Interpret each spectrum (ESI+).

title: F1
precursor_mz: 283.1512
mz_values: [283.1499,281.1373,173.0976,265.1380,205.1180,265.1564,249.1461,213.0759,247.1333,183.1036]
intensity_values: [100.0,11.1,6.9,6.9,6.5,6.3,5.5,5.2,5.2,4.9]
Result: Best ion formula, uncertain: C13H24NaO5+. A better scan would help confirm this. Retention time: 128 s.

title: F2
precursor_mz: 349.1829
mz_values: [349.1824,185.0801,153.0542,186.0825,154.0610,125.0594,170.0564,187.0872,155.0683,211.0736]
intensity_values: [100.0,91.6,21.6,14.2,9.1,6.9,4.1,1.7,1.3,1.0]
label: ["C14H30NaO8+ (precursor)","C9H13O4+","C8H9O3+",null,null,"C7H9O2+",null,null,null,null]
Result: Tentatively heptaethylene glycol, OCCOCCOCCOCCOCCOCCOCCO (C14H30O8, [M+Na]+). Another ion of the same compound would help confirm this. Retention time: 119 s.

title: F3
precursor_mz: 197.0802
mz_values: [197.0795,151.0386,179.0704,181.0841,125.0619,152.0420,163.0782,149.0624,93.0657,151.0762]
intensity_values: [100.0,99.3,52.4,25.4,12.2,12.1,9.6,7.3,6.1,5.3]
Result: Composition C10H13O4+; not identified further. A better scan would help confirm this. Retention time: 110 s.

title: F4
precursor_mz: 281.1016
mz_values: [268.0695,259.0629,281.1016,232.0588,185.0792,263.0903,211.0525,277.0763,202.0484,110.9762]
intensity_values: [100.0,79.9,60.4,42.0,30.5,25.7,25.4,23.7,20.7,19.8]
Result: Composition C14H17O6+; not identified further. A better scan would help confirm this. Much of the strong signal is not assigned to this ion. Retention time: 113 s.

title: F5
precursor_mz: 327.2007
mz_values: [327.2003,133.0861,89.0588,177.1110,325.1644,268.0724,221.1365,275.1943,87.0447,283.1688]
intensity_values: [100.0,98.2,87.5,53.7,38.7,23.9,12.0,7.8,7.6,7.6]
label: ["C14H31O8+ (precursor)","C6H13O3+","C4H9O2+","C8H17O4+",null,null,"C10H21O5+",null,null,null]
Result: Tentatively heptaethylene glycol, OCCOCCOCCOCCOCCOCCOCCO (C14H30O8, [M+H]+). Likely class: Organooxygen compounds. A better scan would help confirm this. Retention time: 120 s.
Ranked candidates for C14H30O8 [M+H]+: heptaethylene glycol, OCCOCCOCCOCCOCCOCCOCCO, p=54%; none of these, p=46%

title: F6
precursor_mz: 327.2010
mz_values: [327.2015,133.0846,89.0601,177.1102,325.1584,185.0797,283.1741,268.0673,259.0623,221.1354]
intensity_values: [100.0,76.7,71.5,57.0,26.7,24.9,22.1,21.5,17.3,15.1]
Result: Tentatively heptaethylene glycol, OCCOCCOCCOCCOCCOCCOCCO (C14H30O8, [M+H]+). Retention time: 119 s.

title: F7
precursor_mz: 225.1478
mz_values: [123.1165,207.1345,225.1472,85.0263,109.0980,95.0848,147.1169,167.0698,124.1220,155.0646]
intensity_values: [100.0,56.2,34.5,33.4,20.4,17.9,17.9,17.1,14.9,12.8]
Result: Composition C13H21O3+; not identified further. Retention time: 124 s.

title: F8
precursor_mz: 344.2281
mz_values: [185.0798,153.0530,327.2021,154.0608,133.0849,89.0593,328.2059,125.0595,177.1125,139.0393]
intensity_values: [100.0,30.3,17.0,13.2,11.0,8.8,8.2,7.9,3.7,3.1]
label: ["C9H13O4+","C8H9O3+",null,"C8H10O3+•","C6H13O3+","C4H9O2+",null,"C7H9O2+",null,null]
Result: [M+NH4]+ of C14H30O8, probably heptaethylene glycol, OCCOCCOCCOCCOCCOCCOCCO. Likely class: Organooxygen compounds. Retention time: 121 s.
Ranked candidates for C14H30O8 [M+NH4]+: heptaethylene glycol, OCCOCCOCCOCCOCCOCCOCCO, p=89%; none of these, p=11%

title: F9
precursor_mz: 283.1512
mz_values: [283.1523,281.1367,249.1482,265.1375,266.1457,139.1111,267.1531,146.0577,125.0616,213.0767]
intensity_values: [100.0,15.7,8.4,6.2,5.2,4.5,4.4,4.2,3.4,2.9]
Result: By mass alone: 139.1111 C9H15O+. Formula: undetermined. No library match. Retention time: 129 s.

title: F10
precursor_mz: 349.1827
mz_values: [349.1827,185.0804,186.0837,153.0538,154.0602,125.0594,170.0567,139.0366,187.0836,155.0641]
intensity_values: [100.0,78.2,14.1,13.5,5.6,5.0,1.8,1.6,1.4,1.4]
label: ["C14H30NaO8+ (precursor)","C9H13O4+",null,"C8H9O3+",null,"C7H9O2+",null,null,null,null]
Result: Tentatively heptaethylene glycol, OCCOCCOCCOCCOCCOCCOCCO (C14H30O8, [M+Na]+). Another ion of the same compound would help confirm this. Retention time: 122 s.

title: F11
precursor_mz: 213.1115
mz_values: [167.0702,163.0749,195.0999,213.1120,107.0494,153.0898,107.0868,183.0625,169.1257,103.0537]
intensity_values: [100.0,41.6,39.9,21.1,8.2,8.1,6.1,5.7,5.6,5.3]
label: ["C9H11O3+ loss of C2H6O","C10H11O2+ loss of CH6O2","C11H15O3+ loss of H2O","C11H17O4+ (precursor)","C7H7O+","C9H13O2+ loss of C2H4O2",null,null,null,"C8H7+"]
Result: Tentatively 4-(3-hydroxypropyl)-2,6-dimethoxyphenol, COc1cc(CCCO)cc(OC)c1O (C11H16O4, [M+H]+). Likely class: Phenols. Retention time: 121 s.
Ranked candidates for C11H16O4 [M+H]+: 4-(3-hydroxypropyl)-2,6-dimethoxyphenol, COc1cc(CCCO)cc(OC)c1O, p=55%; none of these, p=45%

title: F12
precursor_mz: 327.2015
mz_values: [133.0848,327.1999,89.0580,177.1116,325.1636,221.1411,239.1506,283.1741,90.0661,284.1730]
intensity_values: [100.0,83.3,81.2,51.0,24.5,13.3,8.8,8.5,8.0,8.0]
label: ["C6H13O3+","C14H31O8+ (precursor)",null,"C8H17O4+",null,null,null,"C12H27O7+ loss of C2H4O",null,null]
Result: Tentatively heptaethylene glycol, OCCOCCOCCOCCOCCOCCOCCO (C14H30O8, [M+H]+). A better scan would help confirm this. Retention time: 122 s.
Ranked candidates for C14H30O8 [M+H]+: heptaethylene glycol, OCCOCCOCCOCCOCCOCCOCCO, p=57%; none of these, p=43%

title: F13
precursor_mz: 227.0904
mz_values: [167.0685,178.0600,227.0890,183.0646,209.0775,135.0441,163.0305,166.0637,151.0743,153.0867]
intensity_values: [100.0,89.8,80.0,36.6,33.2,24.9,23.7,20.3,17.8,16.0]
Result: Best ion formula, uncertain: C11H15O5+. Retention time: 114 s.

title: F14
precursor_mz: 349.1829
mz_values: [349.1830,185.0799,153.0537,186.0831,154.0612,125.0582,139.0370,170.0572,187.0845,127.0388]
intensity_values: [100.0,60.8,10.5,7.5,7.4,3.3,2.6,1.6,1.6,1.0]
label: ["C14H30NaO8+ (precursor)","C9H13O4+","C8H9O3+",null,"C8H10O3+•","C7H9O2+",null,null,null,null]
Result: Tentatively heptaethylene glycol, OCCOCCOCCOCCOCCOCCOCCO (C14H30O8, [M+Na]+). Another ion of the same compound would help confirm this. Retention time: 120 s.

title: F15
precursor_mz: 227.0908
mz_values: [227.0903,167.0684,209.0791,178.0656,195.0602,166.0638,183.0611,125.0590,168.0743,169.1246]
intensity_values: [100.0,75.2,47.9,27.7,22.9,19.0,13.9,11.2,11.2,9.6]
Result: Composition C11H15O5+; not identified further. A better scan would help confirm this. Retention time: 117 s.

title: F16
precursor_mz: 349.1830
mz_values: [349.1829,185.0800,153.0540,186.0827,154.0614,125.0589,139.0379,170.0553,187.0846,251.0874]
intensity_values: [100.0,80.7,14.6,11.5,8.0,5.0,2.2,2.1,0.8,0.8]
label: ["C14H30NaO8+ (precursor)","C9H13O4+","C8H9O3+",null,null,"C7H9O2+",null,null,null,null]
Result: Tentatively heptaethylene glycol, OCCOCCOCCOCCOCCOCCOCCO (C14H30O8, [M+Na]+). Another ion of the same compound would help confirm this. Retention time: 121 s.

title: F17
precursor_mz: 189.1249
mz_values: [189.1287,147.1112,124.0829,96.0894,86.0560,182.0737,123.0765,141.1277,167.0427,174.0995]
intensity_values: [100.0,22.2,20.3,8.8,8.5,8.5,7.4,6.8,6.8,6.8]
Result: Formula: undetermined. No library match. Retention time: 124 s.

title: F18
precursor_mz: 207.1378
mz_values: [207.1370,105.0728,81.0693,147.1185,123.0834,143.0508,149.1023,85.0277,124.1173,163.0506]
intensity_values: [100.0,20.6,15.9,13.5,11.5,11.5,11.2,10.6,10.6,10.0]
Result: Best ion formula, uncertain: C13H19O2+. Retention time: 125 s.

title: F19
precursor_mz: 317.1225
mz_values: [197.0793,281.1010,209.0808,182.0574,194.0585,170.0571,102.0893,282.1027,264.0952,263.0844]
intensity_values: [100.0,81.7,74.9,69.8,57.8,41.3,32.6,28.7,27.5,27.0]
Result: Best ion formula, uncertain: C14H21O8+. Possibly formed in the source. Retention time: 111 s.

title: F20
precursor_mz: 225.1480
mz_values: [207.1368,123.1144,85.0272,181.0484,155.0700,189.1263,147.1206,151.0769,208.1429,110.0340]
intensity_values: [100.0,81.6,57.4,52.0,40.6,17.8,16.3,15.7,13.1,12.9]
label: ["C13H19O2+ loss of H2O",null,"C4H5O2+",null,"C8H11O3+ loss of C5H10","C13H17O+ loss of 2 H2O",null,null,null,null]
Result: Composition C13H21O3+; not identified further. A better scan would help confirm this. Retention time: 127 s.
Ranked candidates for C13H20O3 [M+H]+: CC12CCC(O)C(C)(C)C13C=CC(C2)OO3, p=13%; CC(=O)C=CC12OC1(C)CC(O)CC2(C)C, p=6%; CC12CCC3(OO1)C(C)(C)CC=CC3(C)O2, p=4%; none of these, p=77%

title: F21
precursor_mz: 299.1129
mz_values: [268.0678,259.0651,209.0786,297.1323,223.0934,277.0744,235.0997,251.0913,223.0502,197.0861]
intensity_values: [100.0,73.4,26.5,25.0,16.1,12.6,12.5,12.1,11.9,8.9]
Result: Best ion formula, uncertain: C14H19O7+. Another ion of the same compound would help confirm this. Much of the strong signal is not assigned to this ion. Retention time: 118 s.

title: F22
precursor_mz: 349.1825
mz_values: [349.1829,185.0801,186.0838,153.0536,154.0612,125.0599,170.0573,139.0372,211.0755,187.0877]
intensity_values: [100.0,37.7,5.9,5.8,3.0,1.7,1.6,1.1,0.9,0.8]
label: ["C14H30NaO8+ (precursor)","C9H13O4+",null,"C8H9O3+",null,"C7H9O2+",null,null,null,null]
Result: Tentatively heptaethylene glycol, OCCOCCOCCOCCOCCOCCOCCO (C14H30O8, [M+Na]+). Another ion of the same compound would help confirm this. Retention time: 123 s.

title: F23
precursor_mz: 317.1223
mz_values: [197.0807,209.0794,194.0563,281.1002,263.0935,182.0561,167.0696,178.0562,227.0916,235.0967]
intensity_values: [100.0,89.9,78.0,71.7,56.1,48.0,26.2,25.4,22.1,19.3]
label: ["C10H13O4+","C11H13O4+","C10H10O4+•","C14H17O6+ loss of 2 H2O",null,"C9H10O4+•","C9H11O3+",null,null,null]
Result: Composition C14H21O8+; not identified further. A better scan would help confirm this. Retention time: 112 s.

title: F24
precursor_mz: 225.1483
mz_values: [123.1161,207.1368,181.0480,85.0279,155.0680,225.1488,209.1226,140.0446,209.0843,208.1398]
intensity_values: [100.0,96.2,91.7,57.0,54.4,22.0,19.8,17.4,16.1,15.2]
label: ["C9H15+","C13H19O2+ loss of H2O",null,"C4H5O2+",null,"C13H21O3+ (precursor)",null,null,null,null]
Result: Composition C13H21O3+; not identified further. A better scan would help confirm this. Retention time: 128 s.

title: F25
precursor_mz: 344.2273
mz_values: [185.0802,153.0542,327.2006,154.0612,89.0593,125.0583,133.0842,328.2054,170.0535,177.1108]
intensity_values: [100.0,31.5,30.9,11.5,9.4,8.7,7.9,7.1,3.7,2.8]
label: ["C9H13O4+","C8H9O3+","C14H31O8+ loss of NH3","C8H10O3+•","C4H9O2+","C7H9O2+",null,null,null,null]
Result: [M+NH4]+ of C14H30O8, probably heptaethylene glycol, OCCOCCOCCOCCOCCOCCOCCO. Likely class: Organooxygen compounds. Retention time: 120 s.
Ranked candidates for C14H30O8 [M+NH4]+: heptaethylene glycol, OCCOCCOCCOCCOCCOCCOCCO, p=90%; none of these, p=10%

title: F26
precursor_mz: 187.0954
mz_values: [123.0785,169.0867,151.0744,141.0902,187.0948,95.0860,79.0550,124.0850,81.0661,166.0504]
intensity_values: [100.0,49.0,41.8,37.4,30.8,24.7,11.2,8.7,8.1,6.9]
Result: Composition C9H15O4+; not identified further. A better scan would help confirm this. Retention time: 129 s.

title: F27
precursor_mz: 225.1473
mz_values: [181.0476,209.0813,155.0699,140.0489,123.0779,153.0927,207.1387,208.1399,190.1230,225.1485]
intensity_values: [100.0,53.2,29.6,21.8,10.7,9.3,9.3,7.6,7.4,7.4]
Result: Composition C13H21O3+; not identified further. A better scan would help confirm this. Much of the strong signal is not assigned to this ion. Retention time: 131 s.

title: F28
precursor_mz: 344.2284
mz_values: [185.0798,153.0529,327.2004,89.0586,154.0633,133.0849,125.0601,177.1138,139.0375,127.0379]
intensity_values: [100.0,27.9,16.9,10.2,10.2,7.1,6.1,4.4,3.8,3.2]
label: ["C9H13O4+","C8H9O3+","C14H31O8+ loss of NH3","C4H9O2+",null,"C6H13O3+","C7H9O2+",null,null,null]
Result: Tentatively heptaethylene glycol, OCCOCCOCCOCCOCCOCCOCCO (C14H30O8, [M+NH4]+). A better scan would help confirm this. Retention time: 120 s.
Ranked candidates for C14H30O8 [M+NH4]+: heptaethylene glycol, OCCOCCOCCOCCOCCOCCOCCO, p=54%; none of these, p=46%

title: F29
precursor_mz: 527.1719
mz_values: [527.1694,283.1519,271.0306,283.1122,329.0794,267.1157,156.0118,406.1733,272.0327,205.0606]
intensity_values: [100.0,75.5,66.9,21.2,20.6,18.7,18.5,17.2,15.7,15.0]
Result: Best ion formula, uncertain: C22H32NaO13+. A better scan would help confirm this. Retention time: 132 s.

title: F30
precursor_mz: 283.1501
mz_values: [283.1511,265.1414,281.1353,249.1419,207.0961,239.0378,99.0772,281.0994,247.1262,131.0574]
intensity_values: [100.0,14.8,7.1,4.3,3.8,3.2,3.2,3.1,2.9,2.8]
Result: Best ion formula, uncertain: C13H24NaO5+. A better scan would help confirm this. Retention time: 131 s.
